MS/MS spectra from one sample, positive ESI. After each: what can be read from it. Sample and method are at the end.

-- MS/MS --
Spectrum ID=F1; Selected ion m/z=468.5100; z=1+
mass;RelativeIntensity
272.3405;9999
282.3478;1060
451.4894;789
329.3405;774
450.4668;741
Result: The ion is C31H66NO+. A better scan would help confirm this. Some main peaks are unassigned, so the spectrum may be mixed. RT = 70.2 min

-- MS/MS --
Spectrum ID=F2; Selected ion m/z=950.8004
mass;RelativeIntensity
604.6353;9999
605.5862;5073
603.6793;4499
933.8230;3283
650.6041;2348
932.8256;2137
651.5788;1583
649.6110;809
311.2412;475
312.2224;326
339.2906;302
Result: Tentative composition C61H106NO6+. The selected precursor is its M+2 isotope peak. Confidence 0.76. RT = 70.3 min

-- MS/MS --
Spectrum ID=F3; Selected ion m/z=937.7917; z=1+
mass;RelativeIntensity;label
95.0850;9999;C7H11+
109.1007;6528;C8H13+
121.1007;6005;C9H13+
93.0694;5312;C7H9+
131.0851;5126;C10H11+
135.1163;5029;C10H15+
91.0536;4511;C7H7+
311.2937;4292;C20H39O2+
119.0849;4265;C9H11+
145.1008;3879;C11H13+
105.0694;3823;C8H9+
107.0850;3457;C8H11+
133.1004;3320;C10H13+
97.1007;3257;C7H13+
123.1162;2998;C9H15+
117.0695;2995;C9H9+
919.9365;2761;
201.1626;2329;C15H21+
159.1161;2328;C12H15+
918.9437;2226;
149.1322;2076;C11H17+
283.2623;1900;C18H35O2+
147.1166;1842;C11H15+
173.1320;1719;C13H17+
171.1162;1603;C13H15+
312.2961;1520;
590.5211;1452;
137.1320;1378;C10H17+
Result: Tentative composition C59H105N2O6+. Another ion of the same compound would help confirm this. Confidence 0.70. RT = 70.3 min

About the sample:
Sample origin: Homo sapiens
Acquired on: LTQ Orbitrap Velos
Material: Calu-3 2B4 cells
Time: 0 hours
Treatment: MERS-CoV delta35 mutant infection
Method: lipidomics, positive mode
Data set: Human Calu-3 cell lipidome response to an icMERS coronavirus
